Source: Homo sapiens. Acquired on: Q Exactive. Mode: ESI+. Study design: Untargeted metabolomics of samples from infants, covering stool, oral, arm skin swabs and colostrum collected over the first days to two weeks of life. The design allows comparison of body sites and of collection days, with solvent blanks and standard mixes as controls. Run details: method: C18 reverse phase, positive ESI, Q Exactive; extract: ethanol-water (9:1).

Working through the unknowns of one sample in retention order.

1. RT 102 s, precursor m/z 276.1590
57.0704 1 C4H9+
210.9504 1
230.1172 1 C14H16NO2+ (loss of C2H6O)
235.1694 3
248.1039 1
248.1281 13 C14H18NO3+ (loss of C2H4)
249.1316 2
276.1591 100 precursor
Which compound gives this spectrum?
Best ion formula, uncertain: C16H22NO3+. (p = 0.67)

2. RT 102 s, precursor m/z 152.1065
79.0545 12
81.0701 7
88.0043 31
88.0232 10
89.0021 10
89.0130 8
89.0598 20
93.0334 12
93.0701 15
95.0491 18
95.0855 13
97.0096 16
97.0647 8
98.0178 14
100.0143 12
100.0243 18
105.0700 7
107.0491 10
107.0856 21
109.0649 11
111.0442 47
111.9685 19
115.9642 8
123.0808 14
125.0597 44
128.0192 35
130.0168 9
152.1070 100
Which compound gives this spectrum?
Best ion formula, uncertain: C9H14NO+. Some main peaks are unassigned, so the spectrum may be mixed.

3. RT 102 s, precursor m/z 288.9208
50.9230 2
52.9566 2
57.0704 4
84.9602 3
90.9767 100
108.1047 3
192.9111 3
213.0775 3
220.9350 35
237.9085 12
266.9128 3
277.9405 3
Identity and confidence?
Likely inorganic or metal-containing ion. (p = 0.80)

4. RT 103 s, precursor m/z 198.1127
69.0701 9 C5H9+ (loss of C5H7NO3)
74.0967 31 C4H12N+ (loss of C6H4O3)
81.0700 7 C6H9+ (loss of C4H7NO3)
93.0699 7 C7H9+ (loss of C3H7NO3)
95.0494 11 C6H7O+ (loss of C4H9NO2)
97.0649 5 C6H9O+ (loss of C4H7NO2)
100.0754 9 C5H10NO+ (loss of C5H6O2)
106.9920 19
109.0648 5 C7H9O+ (loss of C3H7NO2)
111.1169 5 C8H15+ (loss of C2HNO3)
123.0441 8 C7H7O2+ (loss of C3H9NO)
125.0025 41
125.0597 5 C7H9O2+ (loss of C3H7NO)
126.9554 6
135.0801 6 C9H11O+ (loss of CH5NO2)
140.0467 22 C7H8O3+•
151.0389 7
152.1070 48 C9H14NO+ (loss of CH2O2)
153.0907 5 C9H13O2+ (loss of CH3NO)
153.1104 6
155.0703 7 C8H11O3+ (loss of C2H5N)
158.0031 21
174.9856 18
176.0134 12
180.1020 100 C10H14NO2+ (loss of H2O)
181.0866 12 C10H13O3+ (loss of NH3)
181.1047 9
198.1124 64 precursor
Annotation?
Ion C10H16NO3+, likely [M+H]+ of C10H15NO3; structure open. (p = 0.81)

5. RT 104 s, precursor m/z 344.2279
66.9548 1
81.8933 1
87.0444 2
89.0598 100 C4H9O2+
90.0631 5
104.8530 1
105.0336 38 C7H5O+
106.0372 5
107.0705 1
133.0860 62 C6H13O3+
134.0894 2
163.0754 67 C10H11O2+ (loss of C4H23NO6)
164.0790 11
177.1123 18 C8H17O4+ (loss of C6H17NO4)
204.0839 1
221.1390 2
239.1496 2
283.1740 1
327.2018 30 C14H31O8+ (loss of NH3)
328.2046 5
Best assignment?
Tentatively heptaethylene glycol, OCCOCCOCCOCCOCCOCCOCCO (C14H30O8, [M+NH4]+). Class: Organooxygen compounds. (p = 0.59).
Chance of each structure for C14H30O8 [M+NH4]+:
heptaethylene glycol, OCCOCCOCCOCCOCCOCCOCCO: 0.59
something else: 0.41

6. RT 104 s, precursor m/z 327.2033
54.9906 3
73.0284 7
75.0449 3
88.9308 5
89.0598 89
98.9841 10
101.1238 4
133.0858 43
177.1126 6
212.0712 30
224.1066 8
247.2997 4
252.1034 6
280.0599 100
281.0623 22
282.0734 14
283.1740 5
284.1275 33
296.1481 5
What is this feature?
Composition C14H31O8+; not identified further. Some main peaks are unassigned, so the spectrum may be mixed.

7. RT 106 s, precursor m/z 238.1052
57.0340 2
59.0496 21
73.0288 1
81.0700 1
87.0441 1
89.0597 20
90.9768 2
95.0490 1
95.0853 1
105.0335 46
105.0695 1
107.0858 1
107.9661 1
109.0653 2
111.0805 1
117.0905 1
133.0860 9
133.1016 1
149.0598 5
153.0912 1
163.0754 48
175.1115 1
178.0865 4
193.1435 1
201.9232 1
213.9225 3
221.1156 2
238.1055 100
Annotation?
Fragments with one fitting formula: 89.0597 C4H9O2+, 59.0496 C3H7O+. Formula: undetermined. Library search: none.

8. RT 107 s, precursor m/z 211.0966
56.9653 2
84.9599 1
87.0442 2
88.9527 3
95.0492 3
95.0856 2
99.0441 1
105.0336 55 C7H5O+ (loss of C4H10O3)
106.0369 5
109.1012 2
149.0599 100 C9H9O2+ (loss of C2H6O2)
150.0634 14
152.0070 3
152.0705 9
168.0766 5
186.9647 2
193.1232 2
211.0957 2 precursor
Which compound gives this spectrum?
Tentatively 2-(2-Hydroxyethoxy)ethyl benzoate, O=C(OCCOCCO)c1ccccc1 (C11H14O4, [M+H]+). Class: Benzene and substituted derivatives. (p = 0.62).
Chance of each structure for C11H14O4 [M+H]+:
2-(2-Hydroxyethoxy)ethyl benzoate, O=C(OCCOCCO)c1ccccc1: 0.62
something else: 0.38

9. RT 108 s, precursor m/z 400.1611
57.0541 5
57.0703 11 C4H9+
71.0858 10 C5H11+
85.1012 11 C6H13+
101.0596 12 C5H9O2+
111.0444 13 C6H7O2+
129.0544 25 C6H9O3+
147.0651 11 C6H11O4+
166.0869 8 C9H12NO2+
167.0943 100 C9H13NO2+•
169.0620 6
228.0002 7
324.1465 11
368.1331 13 C17H22NO8+ (loss of CH4O)
400.1591 31 precursor
What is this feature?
Best ion formula, uncertain: C18H26NO9+. (p = 0.53)

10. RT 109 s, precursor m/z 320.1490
66.9649 3
112.0756 5 C6H10NO+
136.1120 6 C9H14N+ (loss of C8H8O5)
150.0921 4 C9H12NO+ (loss of C8H10O4)
178.9361 4
256.9076 4
258.1513 4
274.1071 25 C15H16NO4+ (loss of C2H6O)
291.1047 6
292.1160 5
302.1369 5 C17H20NO4+ (loss of H2O)
320.1486 100 precursor
Identity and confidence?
Best ion formula, uncertain: C17H22NO5+. (p = 0.56)

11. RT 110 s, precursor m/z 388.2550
74.0968 9
87.0442 5 C4H7O2+
89.0598 100 C4H9O2+
90.0632 5
107.0702 1
124.0982 1
133.0859 59 C6H13O3+
134.0892 2
163.0756 4 C10H11O2+
164.8490 1
177.1122 16 C8H17O4+
178.1157 1
221.1386 1
257.0034 1
327.2002 1
371.2285 20 C16H35O9+ (loss of NH3)
372.2314 2
What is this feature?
Tentatively Octaethylene glycol, OCCOCCOCCOCCOCCOCCOCCOCCO (C16H34O9, [M+NH4]+). Class: Organooxygen compounds. (p = 0.65).
Chance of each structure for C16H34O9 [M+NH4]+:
Octaethylene glycol, OCCOCCOCCOCCOCCOCCOCCOCCO: 0.65
something else: 0.35

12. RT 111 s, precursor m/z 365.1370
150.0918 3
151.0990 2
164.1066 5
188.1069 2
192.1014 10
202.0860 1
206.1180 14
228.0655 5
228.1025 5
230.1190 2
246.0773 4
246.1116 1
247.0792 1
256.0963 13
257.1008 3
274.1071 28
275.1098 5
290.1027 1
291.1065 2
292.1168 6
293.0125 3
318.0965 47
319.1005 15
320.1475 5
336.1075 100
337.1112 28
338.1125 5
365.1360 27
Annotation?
Best ion formula, uncertain: C20H22NaO5+. This ion alone may not settle the call. Some main peaks are unassigned, so the spectrum may be mixed.

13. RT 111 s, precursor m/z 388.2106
74.0967 14 C4H12N+
87.0441 4 C4H7O2+
89.0598 100
90.0630 3
133.0861 70
134.0887 3
163.0751 3
177.1122 18
195.0492 2
283.1751 3
353.9434 3
371.2276 19
What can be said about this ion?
Best ion formula, uncertain: C22H30NO5+. (p = 0.64)

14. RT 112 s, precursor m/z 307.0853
65.0390 3 C5H5+
93.0336 4 C6H5O+
95.0604 1
96.0682 1
108.0444 2 C6H6NO+ (loss of C7H9N3O2S)
120.0445 7 C7H6NO+ from *c1ccc(NC=O)cc1
122.0603 1
122.0714 3 C6H8N3+ from *Nc1nc(C)cc(C)n1
123.0791 11 C6H9N3+•
124.0871 33 C6H10N3+ from *Nc1nc(C)cc(C)n1
125.0710 1
125.0907 2
136.0394 10 C7H6NO2+ (loss of C6H9N3OS)
137.0429 1
138.0550 3 C7H8NO2+ (loss of C6H7N3OS)
148.0505 9 C7H6N3O+ (loss of C6H9NO2S)
149.0542 1
184.0064 23 C7H6NO3S+ from *S(=O)(=O)c1ccc(NC=O)cc1
185.0096 2
186.0331 1
192.1017 1
204.0439 38 C6H10N3O3S+ (loss of C7H5N)
205.0471 3
213.1142 1
241.1084 13 C13H13N4O+ (loss of H2O2S)
242.1118 2
276.1226 2
307.0854 100 precursor
What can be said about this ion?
Likely Cc1cc(C)nc(NS(=O)(=O)c2ccc(NC=O)cc2)n1 (C13H14N4O3S, [M+H]+). Class: Benzene and substituted derivatives. (p = 0.73).
Chance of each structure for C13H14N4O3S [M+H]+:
Cc1cc(C)nc(NS(=O)(=O)c2ccc(NC=O)cc2)n1: 0.73
something else: 0.27

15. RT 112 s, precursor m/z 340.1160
58.0657 18 C3H8N+
80.9481 2
96.0805 2 C6H10N+
165.1106 2
209.1653 3
221.9754 1
224.1048 3 C13H15NNaO+ (loss of C4H4O4)
250.1176 1
251.0915 2
268.0968 2
278.1136 2
296.1252 55 C16H19NNaO3+ (loss of CO2)
297.1295 10
312.0872 1
312.1200 2
314.1366 7
315.1379 1
321.1523 5
322.2502 7
340.1165 100 precursor
Identity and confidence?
Best ion formula, uncertain: C17H19NNaO5+. This ion alone may not settle the call. (p = 0.77)
